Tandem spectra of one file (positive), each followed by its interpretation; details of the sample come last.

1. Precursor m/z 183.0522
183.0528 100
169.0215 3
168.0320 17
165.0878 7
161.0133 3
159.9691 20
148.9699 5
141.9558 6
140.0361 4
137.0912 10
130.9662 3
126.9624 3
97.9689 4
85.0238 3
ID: Likely inorganic or metal-containing ion. This scan alone may not settle the call. It comes off at 174 s.

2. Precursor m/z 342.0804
342.0774 72 C18H14ClFN3O+ precursor
340.1146 7
326.0715 6
325.0908 11
314.0808 9 C17H14ClFN3+ (CO lost)
313.2686 7
305.1408 8
300.0632 10
299.0688 10
298.0661 38
297.0561 100 C17H11ClFN2+ (CH3NO lost)
271.0509 14
262.0907 18
257.0842 7 C15H14ClN2+ (C3FNO lost)
245.0790 8
221.0563 7
220.9370 7
209.0730 5
207.0935 7
205.0507 9
194.0476 7
171.0748 6
164.0761 7
163.0727 30
115.0404 13
ID: [M+H]+ of C18H13ClFN3O; best candidate, uncertain: 4-hydroxymidazolam, Cc1ncc2n1-c1ccc(Cl)cc1C(c1ccccc1F)=NC2O. Likely class: Benzodiazepines. It comes off at 169 s.
Structure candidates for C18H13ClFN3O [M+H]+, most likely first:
- 4-hydroxymidazolam, Cc1ncc2n1-c1ccc(Cl)cc1C(c1ccccc1F)=NC2O (0.55)
- not listed (0.45)

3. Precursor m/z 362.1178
360.2079 12
301.0218 11
293.0593 15 C13H13N2O4S+ (C4H7N lost)
276.0864 11
265.1263 7
257.0507 9
235.0567 11 C16H11S+
231.0340 7
214.0533 100 C9H12NO3S+ (piece *[S+]([O-])Cc1ncc(CO)c(OC)c1C)
201.1254 30 C14H17O+
200.9241 10
196.0403 17
185.0783 8
184.0959 47 C9H14NO3+
183.1016 8 C10H15O3+
180.9758 9
179.0250 20
167.0933 34
163.0722 18 C5H11N2O4+
152.0700 51 C8H10NO2+ (piece *c1ncc(CO)c(OC)c1C)
150.0654 10 C7H8N3O+
150.0503 7 C3H8N3O4+
149.0673 10
141.0126 7 C5H5N2OS+
134.0451 10 C4H8NO4+
121.0974 9 C4H13N2O2+
120.0751 11 C3H10N3O2+
113.1258 7
ID: [M+H]+ of C17H19N3O4S, probably 5-hydroxyomeprazole, COc1ccc2nc([S+]([O-])Cc3ncc(CO)c(OC)c3C)[nH]c2c1. It comes off at 155 s.
Structure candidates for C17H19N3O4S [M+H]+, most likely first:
- 5-hydroxyomeprazole, COc1ccc2nc([S+]([O-])Cc3ncc(CO)c(OC)c3C)[nH]c2c1 (0.80)
- COc1ccc2nc([S+]([O-])Cc3c(C)c(OC)c(C)c[n+]3[O-])[nH]c2c1 (0.12)
- not listed (0.08)

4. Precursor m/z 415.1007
415.0998 70 C19H20NaO9+ precursor
257.0775 3
240.0690 8
239.0675 100 C13H12NaO3+
236.0602 3
199.0215 19
181.0137 4
171.0785 4
ID: Ion C19H20NaO9+, likely [M+Na]+ of C19H20O9; structure open. Another ion of the same compound would help confirm this. It comes off at 166 s.

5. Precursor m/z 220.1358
220.1378 9 C10H22NO2S+ precursor
204.1118 9
203.1081 100 C10H19O2S+ (NH3 lost)
203.0657 3
177.0906 3
176.1434 4
173.0956 5
172.9518 4
163.0737 4
157.1044 4 C9H17S+ (CH5NO2 lost)
154.9295 4
146.0689 5
144.1071 3
143.1048 20 C8H15O2+ (C2H7NS lost)
134.9924 5
125.0923 25
119.9565 3
97.0923 4
86.0277 4
81.0642 3
ID: Best ion formula, uncertain: C10H22NO2S+. Another ion of the same compound would help confirm this. It comes off at 168 s.

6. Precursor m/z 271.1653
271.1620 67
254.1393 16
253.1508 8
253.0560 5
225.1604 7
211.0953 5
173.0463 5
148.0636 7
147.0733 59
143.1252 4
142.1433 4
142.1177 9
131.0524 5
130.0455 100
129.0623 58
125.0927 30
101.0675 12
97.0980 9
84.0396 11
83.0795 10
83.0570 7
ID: The ion is C13H23N2O4+. This scan alone may not settle the call. Much of the strong signal is not assigned to this ion. It comes off at 167 s.

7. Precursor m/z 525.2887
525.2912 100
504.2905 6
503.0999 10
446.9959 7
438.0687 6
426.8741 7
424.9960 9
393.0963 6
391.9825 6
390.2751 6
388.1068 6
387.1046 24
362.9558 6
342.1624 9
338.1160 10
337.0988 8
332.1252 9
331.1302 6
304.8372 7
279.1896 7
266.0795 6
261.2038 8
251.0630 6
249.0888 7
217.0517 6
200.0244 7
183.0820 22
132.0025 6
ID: Best ion formula, uncertain: C22H46NaO12+. Another ion of the same compound would help confirm this. It comes off at 155 s.

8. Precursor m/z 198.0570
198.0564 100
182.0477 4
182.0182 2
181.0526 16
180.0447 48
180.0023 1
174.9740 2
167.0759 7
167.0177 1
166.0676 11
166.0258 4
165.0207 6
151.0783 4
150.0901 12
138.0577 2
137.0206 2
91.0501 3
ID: The ion is C9H12NO2S+. This scan alone may not settle the call. It comes off at 165 s.

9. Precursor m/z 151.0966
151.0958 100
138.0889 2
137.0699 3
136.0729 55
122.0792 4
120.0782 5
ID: Best ion formula, uncertain: C6H15O4+. It comes off at 165 s.
Structure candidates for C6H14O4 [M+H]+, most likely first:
- Triethylene glycol, OCCOCCOCCO (0.14)
- 4-(hydroxymethyl)pentane-1,2,5-triol, OCC(O)CC(CO)CO (0.05)
- not listed (0.81)

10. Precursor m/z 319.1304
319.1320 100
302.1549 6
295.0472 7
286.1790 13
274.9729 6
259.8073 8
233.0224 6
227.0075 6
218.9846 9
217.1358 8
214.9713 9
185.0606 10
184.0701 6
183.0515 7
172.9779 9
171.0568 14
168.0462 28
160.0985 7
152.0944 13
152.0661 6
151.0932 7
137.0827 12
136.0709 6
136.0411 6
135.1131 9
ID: The ion is C19H20NaO3+. Another ion of the same compound would help confirm this. It comes off at 156 s.

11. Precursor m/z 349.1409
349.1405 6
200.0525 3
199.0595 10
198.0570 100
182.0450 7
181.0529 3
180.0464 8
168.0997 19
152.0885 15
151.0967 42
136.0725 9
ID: Best ion formula, uncertain: C20H22NaO4+. Another ion of the same compound would help confirm this. Much of the strong signal is not assigned to this ion. It comes off at 165 s.

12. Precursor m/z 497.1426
497.1412 32 C24H26NaO10+ precursor
337.0770 3
323.1195 4
322.1123 16
321.1093 100 C18H18NaO4+
319.0662 3
ID: Ion C24H26NaO10+, likely [M+Na]+ of C24H26O10; structure open. Likely class: Lignan glycosides. Another ion of the same compound would help confirm this. It comes off at 173 s.

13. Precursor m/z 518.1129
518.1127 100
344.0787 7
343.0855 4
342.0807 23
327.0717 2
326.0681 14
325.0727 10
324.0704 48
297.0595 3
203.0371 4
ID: The ion is C24H22ClFN3O7+. It comes off at 170 s.

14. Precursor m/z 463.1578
463.1576 100 C21H28NaO10+ precursor
457.9949 2
452.2001 3
445.1473 3 C21H26NaO9+ (H2O lost)
437.1901 3
420.9983 2
402.1778 3
365.1174 3 C16H22NaO8+ (C5H6O2 lost)
359.1181 2
354.0391 3
342.9556 2
340.1303 2
291.0693 2
288.1303 10
288.1001 4
287.1252 28 C15H20NaO4+
286.1351 3
271.1986 2
263.0697 2 C8H16NaO8+
257.1087 3
255.9978 4
250.8824 3
236.9439 2
213.1040 2
199.0168 4
152.0798 2
95.0822 3
81.9957 2
ID: Best ion formula, uncertain: C21H28NaO10+. It comes off at 172 s.

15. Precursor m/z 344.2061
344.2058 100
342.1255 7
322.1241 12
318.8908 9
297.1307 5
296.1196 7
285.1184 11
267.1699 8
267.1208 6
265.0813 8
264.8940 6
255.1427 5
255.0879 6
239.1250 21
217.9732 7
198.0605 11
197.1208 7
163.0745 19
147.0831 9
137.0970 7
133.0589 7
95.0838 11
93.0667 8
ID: The ion is C17H30NO6+. This scan alone may not settle the call. It comes off at 158 s.

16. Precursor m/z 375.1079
375.1073 16 C19H19O8+ precursor
311.0908 6 C18H15O5+ (CH2O2 + H2O lost)
293.0826 4 C18H13O4+ (CH6O4 lost)
239.0734 4
217.0862 3
213.0905 9 C14H13O2+
212.0799 3
211.0751 10 C14H11O2+
172.0817 13
171.0789 100 C12H11O+
141.0173 4
ID: Best ion formula, uncertain: C19H19O8+. It comes off at 163 s.

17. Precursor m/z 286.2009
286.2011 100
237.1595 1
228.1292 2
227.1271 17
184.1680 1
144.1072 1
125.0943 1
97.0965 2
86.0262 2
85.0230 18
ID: The ion is C15H28NO4+. This scan alone may not settle the call. It comes off at 172 s.

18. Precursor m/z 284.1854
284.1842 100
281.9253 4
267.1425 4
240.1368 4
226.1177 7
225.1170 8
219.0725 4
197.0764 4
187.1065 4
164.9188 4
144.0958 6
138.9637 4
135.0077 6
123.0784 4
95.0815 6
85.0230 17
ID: Best ion formula, uncertain: C15H26NO4+. This scan alone may not settle the call. It comes off at 159 s.

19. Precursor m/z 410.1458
410.1425 9 C19H24NO9+ precursor
394.1655 7
375.1161 7
305.0015 7
291.0533 13
283.1255 10
274.1214 13
272.9471 6
259.0264 6
252.9894 12
245.0655 12 C10H13O7+
236.0580 35
235.0312 7
234.1044 16
233.1064 6
218.0908 11
217.1841 9
217.0856 100 C13H13O3+
216.0356 6 C4H10NO9+
189.0023 7 C6H5O7+
177.1120 9 C8H17O4+
172.0807 14
171.0757 72
169.1176 10
159.0310 7
151.1141 8
141.0163 18 C6H5O4+
122.0259 6
ID: Ion C19H24NO9+, likely [M+NH4]+ of C19H20O9; structure open. This scan alone may not settle the call. It comes off at 167 s.

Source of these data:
Species: Homo sapiens
Instrument: maXis
Material: urine
Clinical group: healthy
Study: DrugMetabolism
MassIVE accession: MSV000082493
